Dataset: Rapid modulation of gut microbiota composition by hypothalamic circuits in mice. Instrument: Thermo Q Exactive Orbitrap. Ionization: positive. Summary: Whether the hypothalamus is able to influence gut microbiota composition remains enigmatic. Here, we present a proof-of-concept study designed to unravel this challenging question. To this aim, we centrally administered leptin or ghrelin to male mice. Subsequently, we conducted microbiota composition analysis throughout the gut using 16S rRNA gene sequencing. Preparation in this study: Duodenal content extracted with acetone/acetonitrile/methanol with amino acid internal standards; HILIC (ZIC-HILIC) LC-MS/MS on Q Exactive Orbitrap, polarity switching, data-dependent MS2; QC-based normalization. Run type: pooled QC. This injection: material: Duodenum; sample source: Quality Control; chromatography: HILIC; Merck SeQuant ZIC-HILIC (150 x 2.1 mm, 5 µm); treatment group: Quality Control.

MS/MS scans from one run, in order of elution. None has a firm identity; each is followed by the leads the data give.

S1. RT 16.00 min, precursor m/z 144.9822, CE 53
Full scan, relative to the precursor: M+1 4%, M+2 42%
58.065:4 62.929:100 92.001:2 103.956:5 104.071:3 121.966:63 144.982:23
Reads as inorganic or metal-containing ion.

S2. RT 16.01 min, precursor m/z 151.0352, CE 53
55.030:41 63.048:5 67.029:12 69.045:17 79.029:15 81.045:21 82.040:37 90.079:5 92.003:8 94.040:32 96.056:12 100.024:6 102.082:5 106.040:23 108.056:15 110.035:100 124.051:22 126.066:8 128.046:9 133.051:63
No confident formula. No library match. The spectrum may be mixed.

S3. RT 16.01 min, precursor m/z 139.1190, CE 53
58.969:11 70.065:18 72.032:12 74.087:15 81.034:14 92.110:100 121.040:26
No confident formula. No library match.

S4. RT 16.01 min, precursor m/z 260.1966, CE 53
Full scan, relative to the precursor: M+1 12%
56.050:6[C3H6N+] 57.058:7 69.070:18[C5H9+ (loss of C7H17N3O3)] 83.061:6[C4H7N2+ (loss of C8H19NO3)] 84.081:100[C5H10N+ (loss of C7H16N2O3)] 86.096:42[C5H12N+ (loss of C7H14N2O3)] 92.000:12 92.006:12 110.071:7[C5H8N3+ (loss of C7H18O3)] 114.137:5 129.102:16[C6H13N2O+ (loss of C6H13NO2)] 130.086:35[C6H12NO2+ (loss of C6H14N2O)] 147.113:33[C6H15N2O2+ (loss of C6H11NO)] 235.906:7 242.187:8[C12H24N3O2+ (loss of H2O)] 260.197:55[C12H26N3O3+ precursor]
Ion C12H26N3O3+, likely [M+H]+ of C12H25N3O3; structure open. Class: Carboxylic acids and derivatives.
Candidates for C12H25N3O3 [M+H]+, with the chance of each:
0.20 isoleucyl-lysine, CCC(C)C(N)C(=O)NC(CCCCN)C(=O)O
0.12 leucyllysine, CC(C)CC(N)C(=O)NC(CCCCN)C(=O)O
0.68 none of these

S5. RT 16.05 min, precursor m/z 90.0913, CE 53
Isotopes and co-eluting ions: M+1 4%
56.050:2 57.058:3 70.065:10 72.081:100[C4H10N+ (loss of H2O)] 90.091:55[C4H12NO+ precursor]
[M+H]+ of C4H11NO, probably Dimethylethanolamine, CN(C)CCO. Class: Organonitrogen compounds.
Candidates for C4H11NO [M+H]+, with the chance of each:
0.77 Dimethylethanolamine, CN(C)CCO
0.23 none of these

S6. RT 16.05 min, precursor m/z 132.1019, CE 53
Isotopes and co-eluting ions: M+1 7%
58.065:5[C3H8N+ (loss of C3H6O2)] 68.050:3 68.951:2 69.070:6[C5H9+ (loss of CH5NO2)] 70.065:2 72.081:5[C4H10N+ (loss of C2H4O2)] 72.897:3 82.032:3 86.097:100[C5H12N+ (loss of CH2O2)] 90.055:7[C3H8NO2+ (loss of C3H6)] 92.002:4 100.931:3 105.117:3 132.102:6[C6H14NO2+ precursor]
[M+H]+ of C6H13NO2; a weak lead is Leucine, CC(C)CC(N)C(=O)O or something close to it. Class: Carboxylic acids and derivatives.
Candidates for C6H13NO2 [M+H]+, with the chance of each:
0.27 Leucine, CC(C)CC(N)C(=O)O
0.09 Isoleucine, CCC(C)C(N)C(=O)O
0.64 none of these

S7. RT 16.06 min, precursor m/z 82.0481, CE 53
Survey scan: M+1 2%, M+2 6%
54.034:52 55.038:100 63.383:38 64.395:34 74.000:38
Composition C4H5N2+; not identified further. The selected precursor is its M+1 isotope peak.

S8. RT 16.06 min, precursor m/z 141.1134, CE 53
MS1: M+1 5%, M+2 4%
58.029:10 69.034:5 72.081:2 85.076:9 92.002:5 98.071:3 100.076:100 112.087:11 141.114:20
Composition C6H13N4+; not identified further.
